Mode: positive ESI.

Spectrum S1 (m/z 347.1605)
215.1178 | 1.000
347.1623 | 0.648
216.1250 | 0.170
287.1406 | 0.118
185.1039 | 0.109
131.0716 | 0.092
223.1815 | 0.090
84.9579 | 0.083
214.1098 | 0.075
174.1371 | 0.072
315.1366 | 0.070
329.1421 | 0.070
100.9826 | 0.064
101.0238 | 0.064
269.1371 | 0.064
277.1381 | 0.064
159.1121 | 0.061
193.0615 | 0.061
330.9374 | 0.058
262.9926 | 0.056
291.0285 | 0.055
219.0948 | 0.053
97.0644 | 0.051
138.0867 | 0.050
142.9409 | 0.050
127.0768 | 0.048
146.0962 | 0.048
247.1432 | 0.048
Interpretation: Neutral losses: C5H8O4 to 215.1178. Fragments with one fitting formula: 159.1121 C7H15N2O2+, 97.0644 C6H9O+. Eluted at 3.5 min.

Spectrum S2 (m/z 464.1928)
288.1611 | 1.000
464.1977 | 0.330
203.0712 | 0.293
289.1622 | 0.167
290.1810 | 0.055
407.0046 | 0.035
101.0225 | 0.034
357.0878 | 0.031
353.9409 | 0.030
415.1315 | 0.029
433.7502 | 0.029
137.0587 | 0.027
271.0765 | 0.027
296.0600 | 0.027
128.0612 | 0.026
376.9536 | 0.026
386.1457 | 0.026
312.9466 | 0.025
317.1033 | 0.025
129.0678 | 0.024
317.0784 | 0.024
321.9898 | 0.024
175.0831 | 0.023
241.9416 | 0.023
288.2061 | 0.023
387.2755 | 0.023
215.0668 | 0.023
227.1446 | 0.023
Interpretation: Ion formula probably C23H30NO9+. A better scan would help confirm this. Eluted at 3.6 min.

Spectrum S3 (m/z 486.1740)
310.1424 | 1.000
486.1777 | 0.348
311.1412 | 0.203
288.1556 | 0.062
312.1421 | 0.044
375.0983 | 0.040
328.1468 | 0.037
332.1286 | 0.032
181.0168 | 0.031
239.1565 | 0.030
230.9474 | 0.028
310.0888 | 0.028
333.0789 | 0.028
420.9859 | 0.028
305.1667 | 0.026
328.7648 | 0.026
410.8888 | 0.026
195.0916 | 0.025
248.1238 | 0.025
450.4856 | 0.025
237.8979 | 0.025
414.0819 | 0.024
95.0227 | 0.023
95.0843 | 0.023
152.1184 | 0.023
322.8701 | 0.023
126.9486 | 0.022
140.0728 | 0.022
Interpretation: Ion formula probably C23H29NNaO9+. Another ion of the same compound would help confirm this. Eluted at 3.6 min.
Annotated peaks: 486.1777 = C23H29NNaO9+ precursor | 310.1424 = C19H20NO3+ (loss of C4H9NaO6) | 288.1556 = C15H23NNaO3+ (loss of C8H6O6)

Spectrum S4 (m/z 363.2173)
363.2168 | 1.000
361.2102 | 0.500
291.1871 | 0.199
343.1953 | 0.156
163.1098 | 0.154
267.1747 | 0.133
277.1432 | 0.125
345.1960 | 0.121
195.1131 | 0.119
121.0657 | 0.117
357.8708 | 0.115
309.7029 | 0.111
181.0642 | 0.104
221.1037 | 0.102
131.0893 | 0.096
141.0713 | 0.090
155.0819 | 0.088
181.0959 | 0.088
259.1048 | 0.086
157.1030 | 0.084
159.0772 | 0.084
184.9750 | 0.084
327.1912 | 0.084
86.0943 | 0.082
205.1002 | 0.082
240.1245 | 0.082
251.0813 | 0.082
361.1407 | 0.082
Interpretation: Ion formula C21H31O5+; adduct and structure open. A better scan would help confirm this. Eluted at 3.7 min.

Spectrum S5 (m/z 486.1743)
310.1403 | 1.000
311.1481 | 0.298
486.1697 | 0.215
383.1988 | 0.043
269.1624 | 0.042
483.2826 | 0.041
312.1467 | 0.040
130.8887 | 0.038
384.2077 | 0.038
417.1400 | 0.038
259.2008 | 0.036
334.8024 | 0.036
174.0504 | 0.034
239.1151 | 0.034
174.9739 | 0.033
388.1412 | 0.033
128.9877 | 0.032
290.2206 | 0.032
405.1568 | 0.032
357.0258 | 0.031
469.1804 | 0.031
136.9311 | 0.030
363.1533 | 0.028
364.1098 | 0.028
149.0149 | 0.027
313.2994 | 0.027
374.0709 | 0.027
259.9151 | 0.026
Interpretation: Ion formula probably C23H29NNaO9+. Another ion of the same compound would help confirm this. Eluted at 3.8 min.
Annotated peaks: 486.1697 = C23H29NNaO9+ precursor | 311.1481 = C16H23O6+ (loss of C7H6NNaO3) | 310.1403 = C17H21NNaO3+ (loss of C6H8O6)

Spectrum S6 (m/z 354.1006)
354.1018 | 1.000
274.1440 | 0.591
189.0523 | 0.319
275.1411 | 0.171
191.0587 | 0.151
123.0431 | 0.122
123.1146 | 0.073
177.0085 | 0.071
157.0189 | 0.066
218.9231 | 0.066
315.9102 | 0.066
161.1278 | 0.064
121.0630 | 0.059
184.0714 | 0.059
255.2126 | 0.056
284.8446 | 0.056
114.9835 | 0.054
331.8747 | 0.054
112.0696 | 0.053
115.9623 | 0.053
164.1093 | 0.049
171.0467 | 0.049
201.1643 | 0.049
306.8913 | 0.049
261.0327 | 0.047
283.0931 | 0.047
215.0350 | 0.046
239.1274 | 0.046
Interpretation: Ion formula probably C16H20NO6S+. This spectrum alone may not be enough to confirm it. Eluted at 3.8 min.

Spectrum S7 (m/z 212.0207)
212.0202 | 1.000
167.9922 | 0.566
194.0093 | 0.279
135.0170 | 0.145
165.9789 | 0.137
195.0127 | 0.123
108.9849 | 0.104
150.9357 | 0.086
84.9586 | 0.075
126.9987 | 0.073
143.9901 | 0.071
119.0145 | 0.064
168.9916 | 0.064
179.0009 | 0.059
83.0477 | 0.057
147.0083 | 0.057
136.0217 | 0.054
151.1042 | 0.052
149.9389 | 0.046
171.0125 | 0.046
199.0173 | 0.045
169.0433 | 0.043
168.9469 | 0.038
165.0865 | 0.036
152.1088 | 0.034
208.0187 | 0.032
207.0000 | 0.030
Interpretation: Ion formula C9H10NOS2+; adduct and structure open. A better scan would help confirm this. Eluted at 3.9 min.

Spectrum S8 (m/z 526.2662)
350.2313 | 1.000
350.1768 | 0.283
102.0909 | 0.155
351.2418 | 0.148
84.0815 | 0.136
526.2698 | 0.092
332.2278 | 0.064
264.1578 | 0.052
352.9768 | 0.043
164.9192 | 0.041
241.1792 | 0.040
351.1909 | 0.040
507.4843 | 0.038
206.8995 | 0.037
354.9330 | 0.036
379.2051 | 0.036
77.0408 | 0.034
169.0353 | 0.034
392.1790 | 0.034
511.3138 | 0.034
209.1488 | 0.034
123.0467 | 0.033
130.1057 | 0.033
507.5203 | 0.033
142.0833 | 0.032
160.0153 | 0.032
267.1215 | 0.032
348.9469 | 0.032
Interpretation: Ion formula probably C26H40NO10+. A better scan would help confirm this. Eluted at 3.9 min.
Annotated peaks: 526.2698 = C26H40NO10+ precursor | 350.2313 = C20H32NO4+ (loss of C6H8O6) | 102.0909 = C5H12NO+ | 84.0815 = C5H10N+

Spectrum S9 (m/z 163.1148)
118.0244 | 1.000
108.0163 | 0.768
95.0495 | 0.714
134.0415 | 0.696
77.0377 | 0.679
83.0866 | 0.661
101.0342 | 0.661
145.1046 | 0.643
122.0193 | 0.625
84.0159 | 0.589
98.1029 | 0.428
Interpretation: Ion formula probably C8H19OS+. A better scan would help confirm this. Some main peaks are unassigned, so the spectrum may be mixed. Eluted at 4.0 min.

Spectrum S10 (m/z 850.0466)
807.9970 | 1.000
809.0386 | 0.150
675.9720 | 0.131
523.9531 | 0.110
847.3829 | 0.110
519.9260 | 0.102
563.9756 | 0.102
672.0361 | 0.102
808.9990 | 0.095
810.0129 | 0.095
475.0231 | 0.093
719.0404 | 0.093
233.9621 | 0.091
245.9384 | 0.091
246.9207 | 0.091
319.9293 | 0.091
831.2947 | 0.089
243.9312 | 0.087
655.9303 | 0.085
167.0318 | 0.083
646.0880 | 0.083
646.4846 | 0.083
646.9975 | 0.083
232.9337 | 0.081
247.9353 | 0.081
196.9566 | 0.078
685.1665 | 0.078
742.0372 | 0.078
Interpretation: Neutral losses: C3H6 to 807.9970. Eluted at 4.0 min.

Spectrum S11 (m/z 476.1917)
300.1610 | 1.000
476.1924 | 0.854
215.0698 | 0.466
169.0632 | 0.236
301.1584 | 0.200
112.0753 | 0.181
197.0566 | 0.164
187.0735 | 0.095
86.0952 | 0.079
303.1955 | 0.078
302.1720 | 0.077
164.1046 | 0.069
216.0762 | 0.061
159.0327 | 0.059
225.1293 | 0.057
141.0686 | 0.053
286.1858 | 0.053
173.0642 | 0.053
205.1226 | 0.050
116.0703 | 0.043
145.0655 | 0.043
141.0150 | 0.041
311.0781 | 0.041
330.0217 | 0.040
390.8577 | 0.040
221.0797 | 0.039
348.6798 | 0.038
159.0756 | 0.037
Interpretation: Ion formula probably C24H30NO9+. A better scan would help confirm this. Eluted at 4.0 min.

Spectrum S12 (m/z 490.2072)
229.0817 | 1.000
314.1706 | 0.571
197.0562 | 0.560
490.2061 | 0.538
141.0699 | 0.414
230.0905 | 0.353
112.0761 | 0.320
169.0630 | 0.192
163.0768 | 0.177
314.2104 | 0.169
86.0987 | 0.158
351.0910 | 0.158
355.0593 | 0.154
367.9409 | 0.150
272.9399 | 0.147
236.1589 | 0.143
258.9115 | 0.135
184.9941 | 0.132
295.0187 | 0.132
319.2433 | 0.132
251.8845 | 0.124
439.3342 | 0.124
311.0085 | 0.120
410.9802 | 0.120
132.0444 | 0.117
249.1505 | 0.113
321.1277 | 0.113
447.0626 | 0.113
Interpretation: Ion formula probably C25H32NO9+. A better scan would help confirm this. Some main peaks are unassigned, so the spectrum may be mixed. Eluted at 4.0 min.

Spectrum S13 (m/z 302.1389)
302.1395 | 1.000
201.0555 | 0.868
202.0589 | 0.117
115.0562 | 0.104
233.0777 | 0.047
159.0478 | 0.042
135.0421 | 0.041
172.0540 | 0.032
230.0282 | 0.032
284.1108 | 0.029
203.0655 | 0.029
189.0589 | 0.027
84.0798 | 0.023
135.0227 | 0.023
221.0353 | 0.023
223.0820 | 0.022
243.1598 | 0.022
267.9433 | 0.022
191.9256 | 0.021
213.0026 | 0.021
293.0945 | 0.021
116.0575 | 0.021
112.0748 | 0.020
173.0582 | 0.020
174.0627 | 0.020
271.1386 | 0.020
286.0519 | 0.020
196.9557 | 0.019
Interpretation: Ion formula probably C17H20NO4+. A better scan would help confirm this. Eluted at 4.0 min.

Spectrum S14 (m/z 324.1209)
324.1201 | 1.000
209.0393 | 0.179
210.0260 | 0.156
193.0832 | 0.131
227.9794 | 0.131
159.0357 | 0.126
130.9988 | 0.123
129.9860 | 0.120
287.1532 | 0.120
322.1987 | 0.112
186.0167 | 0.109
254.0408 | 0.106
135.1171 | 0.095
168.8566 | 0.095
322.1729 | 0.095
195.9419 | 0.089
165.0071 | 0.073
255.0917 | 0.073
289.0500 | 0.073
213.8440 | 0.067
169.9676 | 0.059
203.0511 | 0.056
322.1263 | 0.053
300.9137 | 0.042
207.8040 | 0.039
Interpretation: Ion formula probably C17H19NNaO4+. Another ion of the same compound would help confirm this. Eluted at 4.0 min.

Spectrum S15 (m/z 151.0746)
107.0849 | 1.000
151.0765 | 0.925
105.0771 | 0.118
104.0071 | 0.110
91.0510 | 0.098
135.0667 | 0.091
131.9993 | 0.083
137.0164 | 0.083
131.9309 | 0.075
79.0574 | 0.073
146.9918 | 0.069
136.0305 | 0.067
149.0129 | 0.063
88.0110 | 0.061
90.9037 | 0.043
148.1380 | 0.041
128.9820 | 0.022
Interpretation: Neutral losses: CO2 to 107.0849. Fragments with one fitting formula: 107.0849 C8H11+. Eluted at 4.1 min.

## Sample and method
Organism or sample type: Homo sapiens
Instrument: maXis 4G
Study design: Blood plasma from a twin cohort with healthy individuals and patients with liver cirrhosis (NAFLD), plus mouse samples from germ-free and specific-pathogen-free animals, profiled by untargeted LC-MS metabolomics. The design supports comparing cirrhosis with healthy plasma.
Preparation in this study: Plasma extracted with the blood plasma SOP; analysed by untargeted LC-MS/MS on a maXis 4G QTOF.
Material: blood plasma
Clinical group: healthy
Data set: Nobel twin study blood plasma
MassIVE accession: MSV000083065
